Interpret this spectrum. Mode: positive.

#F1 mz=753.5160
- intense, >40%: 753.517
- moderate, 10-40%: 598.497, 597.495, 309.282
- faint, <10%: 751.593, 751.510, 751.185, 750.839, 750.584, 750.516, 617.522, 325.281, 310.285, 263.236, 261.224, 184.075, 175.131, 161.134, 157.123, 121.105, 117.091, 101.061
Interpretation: Best ion formula, uncertain: C39H75N2NaO8P+. This ion alone may not settle the call. Observed at 10.9 min.
Peaks:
- 753.517: precursor
- 261.224: C18H29O+
- 175.131: C9H19O3+
- 161.134: C12H17+
- 157.123: C9H17O2+
- 117.091: C6H13O2+
- 101.061: C5H9O2+

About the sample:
Source given for the study: food metagenome
Mass spectrometer: maXis
Run details: material: PowerBar; extract: ethanol-water (19:1); food category: food_source_complex; setting: solid material, frozen; method: C18 reverse phase UHPLC, ESI positive, Bruker maXis impact HD
Project: GFOP - Food - Beverage - Data set 1
